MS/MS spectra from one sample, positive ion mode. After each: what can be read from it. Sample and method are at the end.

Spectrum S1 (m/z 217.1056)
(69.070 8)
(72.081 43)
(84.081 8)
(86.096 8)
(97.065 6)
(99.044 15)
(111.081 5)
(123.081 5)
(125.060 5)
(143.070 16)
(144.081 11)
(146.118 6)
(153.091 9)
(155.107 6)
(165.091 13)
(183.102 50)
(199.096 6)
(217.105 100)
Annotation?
Losses from the precursor: H2O to 199.096, CH2O2 + H2O to 153.091. Fragments with one fitting formula: 143.070 C7H11O3+, 123.081 C8H11O+, 111.081 C7H11O+, 86.096 C5H12N+, 84.081 C5H10N+, 72.081 C4H10N+, 69.070 C5H9+. Possible markers: 86.096 (leucine or isoleucine immonium), 84.081 (lysine or pipecolate immonium). RT = 1.5 min

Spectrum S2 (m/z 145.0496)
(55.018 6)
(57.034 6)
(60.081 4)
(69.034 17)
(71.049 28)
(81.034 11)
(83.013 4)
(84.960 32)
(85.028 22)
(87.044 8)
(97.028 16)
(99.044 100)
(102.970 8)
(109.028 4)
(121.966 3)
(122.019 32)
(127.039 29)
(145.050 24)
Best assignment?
Best ion formula, uncertain: C6H9O4+. RT = 1.5 min.
Assigned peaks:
  145.050 C6H9O4+ precursor
  127.039 C6H7O3+ (H2O lost)
  99.044 C5H7O2+ (CH2O2 lost)
  97.028 C5H5O2+ (CH4O2 lost)
  87.044 C4H7O2+ (C2H2O2 lost)
  85.028 C4H5O2+ (C2H4O2 lost)
  83.013 C4H3O2+ (C2H6O2 lost)
  81.034 C5H5O+ (CH2O2 + H2O lost)
  71.049 C4H7O+ (C2H2O3 lost)
  69.034 C4H5O+ (C2H4O3 lost)
  57.034 C3H5O+ (C3H4O3 lost)
  55.018 C3H3O+ (C3H6O3 lost)

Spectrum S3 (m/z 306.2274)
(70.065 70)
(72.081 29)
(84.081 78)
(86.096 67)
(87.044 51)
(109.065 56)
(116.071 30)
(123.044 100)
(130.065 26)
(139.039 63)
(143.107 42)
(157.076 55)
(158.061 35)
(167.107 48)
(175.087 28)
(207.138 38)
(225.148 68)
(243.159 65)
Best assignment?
Best ion formula, uncertain: C15H32NO5+. A better scan would help confirm this. RT = 1.6 min.
Assigned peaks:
  243.159 C13H23O4+ (C2H9NO lost)
  225.148 C13H21O3+ (C2H11NO2 lost)
  207.138 C13H19O2+ (C2H13NO3 lost)
  167.107 C10H15O2+
  143.107 C8H15O2+
  139.039 C7H7O3+
  130.065 C9H8N+
  123.044 C7H7O2+
  116.071 C5H10NO2+
  109.065 C7H9O+
  87.044 C4H7O2+
  86.096 C5H12N+
  84.081 C5H10N+
  72.081 C4H10N+
  70.065 C4H8N+

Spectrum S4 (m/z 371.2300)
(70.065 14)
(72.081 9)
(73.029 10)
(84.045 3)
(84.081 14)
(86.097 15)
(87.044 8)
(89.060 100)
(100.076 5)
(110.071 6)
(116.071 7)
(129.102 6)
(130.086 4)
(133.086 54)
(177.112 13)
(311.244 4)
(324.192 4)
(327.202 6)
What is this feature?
Fragments with one fitting formula: 116.071 C5H10NO2+, 89.060 C4H9O2+, 87.044 C4H7O2+, 86.097 C5H12N+, 84.081 C5H10N+, 73.029 C3H5O2+, 72.081 C4H10N+, 70.065 C4H8N+. Possible markers: 89.060 (polyethylene glycol unit), 86.097 (leucine or isoleucine immonium). RT = 1.6 min

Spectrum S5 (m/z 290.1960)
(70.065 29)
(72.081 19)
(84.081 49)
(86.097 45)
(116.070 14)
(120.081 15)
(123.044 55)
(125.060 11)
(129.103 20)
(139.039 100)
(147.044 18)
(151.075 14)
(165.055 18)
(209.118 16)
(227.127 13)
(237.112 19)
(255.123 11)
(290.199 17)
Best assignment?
Ion formula C14H28NO5+; adduct and structure open. A better scan would help confirm this. RT = 1.6 min.
Assigned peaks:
  290.199 C14H28NO5+ precursor
  227.127 C12H19O4+ (C2H9NO lost)
  209.118 C12H17O3+ (C2H11NO2 lost)
  151.075 C9H11O2+
  147.044 C9H7O2+
  139.039 C7H7O3+
  125.060 C7H9O2+
  123.044 C7H7O2+

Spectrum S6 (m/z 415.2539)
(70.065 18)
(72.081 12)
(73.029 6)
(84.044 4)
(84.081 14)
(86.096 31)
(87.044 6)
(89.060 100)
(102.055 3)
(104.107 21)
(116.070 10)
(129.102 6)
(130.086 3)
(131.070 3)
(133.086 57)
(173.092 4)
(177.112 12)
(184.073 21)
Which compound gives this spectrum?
Fragments with one fitting formula: 116.070 C5H10NO2+, 104.107 C5H14NO+, 89.060 C4H9O2+, 87.044 C4H7O2+, 86.096 C5H12N+, 84.081 C5H10N+, 73.029 C3H5O2+, 72.081 C4H10N+, 70.065 C4H8N+. Possible markers: 104.107 (choline), 89.060 (polyethylene glycol unit), 70.065 (proline immonium). Formula candidates: C19H35N4O6+ (score 0.12, explains 100%). RT = 1.6 min

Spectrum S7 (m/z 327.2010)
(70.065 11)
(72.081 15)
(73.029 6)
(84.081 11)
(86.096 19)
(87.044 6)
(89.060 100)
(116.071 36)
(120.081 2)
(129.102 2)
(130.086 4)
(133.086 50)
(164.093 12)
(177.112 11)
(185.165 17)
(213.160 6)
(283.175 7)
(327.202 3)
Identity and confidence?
Fragments with one fitting formula: 116.071 C5H10NO2+, 89.060 C4H9O2+, 87.044 C4H7O2+, 86.096 C5H12N+, 84.081 C5H10N+, 73.029 C3H5O2+, 72.081 C4H10N+, 70.065 C4H8N+. Possible markers: 89.060 (polyethylene glycol unit), 86.096 (leucine or isoleucine immonium). RT = 1.7 min

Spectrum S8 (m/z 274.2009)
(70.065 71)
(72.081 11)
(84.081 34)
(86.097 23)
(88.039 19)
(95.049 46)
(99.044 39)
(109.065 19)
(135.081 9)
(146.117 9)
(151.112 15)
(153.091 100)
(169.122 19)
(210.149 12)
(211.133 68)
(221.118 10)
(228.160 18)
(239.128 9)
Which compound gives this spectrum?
Best ion formula, uncertain: C14H28NO4+. RT = 1.7 min.
Assigned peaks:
  228.160 C12H22NO3+ (C2H6O lost)
  211.133 C12H19O3+ (C2H9NO lost)
  210.149 C12H20NO2+ (C2H8O2 lost)
  169.122 C10H17O2+
  146.117 C7H16NO2+
  135.081 C9H11O+
  109.065 C7H9O+
  99.044 C5H7O2+
  95.049 C6H7O+
  88.039 C3H6NO2+
  86.097 C5H12N+
  84.081 C5H10N+
  72.081 C4H10N+
  70.065 C4H8N+

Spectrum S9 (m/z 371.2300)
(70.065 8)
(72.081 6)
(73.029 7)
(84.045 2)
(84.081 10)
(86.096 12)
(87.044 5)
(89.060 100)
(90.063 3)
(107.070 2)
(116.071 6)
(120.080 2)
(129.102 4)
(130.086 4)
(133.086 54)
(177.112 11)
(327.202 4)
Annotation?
Fragments with one fitting formula: 116.071 C5H10NO2+, 89.060 C4H9O2+, 87.044 C4H7O2+, 86.096 C5H12N+, 84.081 C5H10N+, 73.029 C3H5O2+, 72.081 C4H10N+, 70.065 C4H8N+. Possible markers: 89.060 (polyethylene glycol unit). RT = 1.8 min

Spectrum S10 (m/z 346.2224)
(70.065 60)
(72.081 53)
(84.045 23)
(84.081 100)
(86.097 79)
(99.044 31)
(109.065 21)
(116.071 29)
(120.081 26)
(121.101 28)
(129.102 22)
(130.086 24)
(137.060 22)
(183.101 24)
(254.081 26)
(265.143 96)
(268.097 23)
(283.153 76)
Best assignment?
Formula candidates: C17H32NO6+ (score 0.57, explains 84%). If C17H32NO6+: assigned ions: 283.153 C15H23O5+, 265.143 C15H21O4+, 183.101 C10H15O3+, 137.060 C8H9O2+, 121.101 C9H13+, 109.065 C7H9O+, 99.044 C5H7O2+. RT = 1.8 min

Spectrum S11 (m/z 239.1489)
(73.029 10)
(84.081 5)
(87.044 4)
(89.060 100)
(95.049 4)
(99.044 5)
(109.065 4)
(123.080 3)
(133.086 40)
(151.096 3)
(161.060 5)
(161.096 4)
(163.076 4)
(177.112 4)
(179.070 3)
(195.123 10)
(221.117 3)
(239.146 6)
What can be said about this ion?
Likely pentaethylene glycol, OCCOCCOCCOCCOCCO (C10H22O6, [M+H]+). Likely class: Organooxygen compounds. RT = 1.8 min.
Ranked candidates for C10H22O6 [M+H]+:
  0.87 pentaethylene glycol, OCCOCCOCCOCCOCCO
  0.13 not listed
Assigned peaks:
  195.123 C8H19O5+ (C2H4O lost)
  133.086 C6H13O3+ (*CCOCCOCCO)
  109.065 C7H9O+
  99.044 C5H7O2+
  95.049 C6H7O+
  89.060 C4H9O2+ (*CCOCCO)
  73.029 C3H5O2+

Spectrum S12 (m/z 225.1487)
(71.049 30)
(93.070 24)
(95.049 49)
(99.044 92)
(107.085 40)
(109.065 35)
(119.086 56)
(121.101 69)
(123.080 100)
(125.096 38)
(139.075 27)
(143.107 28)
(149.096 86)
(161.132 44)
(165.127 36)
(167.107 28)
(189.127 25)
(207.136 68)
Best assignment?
Losses from the precursor: 2 H2O to 189.127, C2H4O2 to 165.127, CH2O2 + H2O to 161.132. Fragments with one fitting formula: 161.132 C12H17+, 121.101 C9H13+, 119.086 C9H11+, 107.085 C8H11+, 93.070 C7H9+, 71.049 C4H7O+. RT = 1.8 min

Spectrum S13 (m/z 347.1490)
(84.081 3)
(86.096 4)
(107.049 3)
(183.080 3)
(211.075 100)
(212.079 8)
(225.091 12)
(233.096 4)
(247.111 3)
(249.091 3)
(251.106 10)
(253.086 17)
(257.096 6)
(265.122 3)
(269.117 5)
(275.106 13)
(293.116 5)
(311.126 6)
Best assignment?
Tentatively Oc1ccc2cc1-c1cc(ccc1O)CC(O)C(O)CC(O)C(O)C2 or a related isomer (C19H22O6, [M+H]+). RT = 1.9 min.
Ranked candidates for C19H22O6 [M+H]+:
  0.35 Oc1ccc2cc1-c1cc(ccc1O)CC(O)C(O)CC(O)C(O)C2
  0.11 Oc1ccc2cc1-c1cc(ccc1O)CC(O)C(O)C(O)CC(O)C2
  0.54 not listed
Assigned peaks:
  311.126 C19H19O4+ (2 H2O lost)
  293.116 C19H17O3+ (3 H2O lost)
  275.106 C19H15O2+ (H8O4 lost)
  269.117 C17H17O3+ (C2H6O3 lost)
  257.096 C19H13O+ (H10O5 lost)
  253.086 C16H13O3+ (C3H10O3 lost)
  251.106 C17H15O2+ (C2H8O4 lost)
  225.091 C15H13O2+
  211.075 C14H11O2+

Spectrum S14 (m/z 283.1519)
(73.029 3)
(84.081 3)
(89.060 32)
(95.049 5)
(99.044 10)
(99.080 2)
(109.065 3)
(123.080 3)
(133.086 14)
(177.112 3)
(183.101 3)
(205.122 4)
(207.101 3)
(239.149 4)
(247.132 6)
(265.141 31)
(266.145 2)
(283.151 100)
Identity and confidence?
Losses from the precursor: H2O to 265.141. Fragments with one fitting formula: 89.060 C4H9O2+, 84.081 C5H10N+, 73.029 C3H5O2+. Possible markers: 89.060 (polyethylene glycol unit). RT = 1.9 min

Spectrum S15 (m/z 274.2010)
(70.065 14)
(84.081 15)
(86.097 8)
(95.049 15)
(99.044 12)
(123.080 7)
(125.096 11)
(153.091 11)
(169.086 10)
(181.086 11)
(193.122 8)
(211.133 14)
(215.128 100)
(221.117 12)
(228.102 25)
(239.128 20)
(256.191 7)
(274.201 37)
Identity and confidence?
Ion C14H28NO4+, likely [M]+ of C14H28NO4; structure open. RT = 1.9 min.
Ranked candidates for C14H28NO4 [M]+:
  0.11 2-(8-carboxyoctanoyloxy)ethyl-trimethylazanium, C[N+](C)(C)CCOC(=O)CCCCCCCC(=O)O (in silico)
  0.89 not listed
Assigned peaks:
  274.201 C14H28NO4+ precursor
  256.191 C14H26NO3+ (H2O lost)
  215.128 C11H19O4+ (C3H9N lost)
  211.133 C12H19O3+ (C2H9NO lost)
  193.122 C12H17O2+ (C2H11NO2 lost)
  125.096 C8H13O+
  123.080 C8H11O+
  99.044 C5H7O2+
  95.049 C6H7O+
  86.097 C5H12N+
  84.081 C5H10N+
  70.065 C4H8N+

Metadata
Source given for the study: environmental samples
Instrument: Q Exactive
Preparation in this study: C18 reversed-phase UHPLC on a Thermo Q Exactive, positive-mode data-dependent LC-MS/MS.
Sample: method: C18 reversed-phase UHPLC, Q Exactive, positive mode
Project: EMP 500 Metabolomics
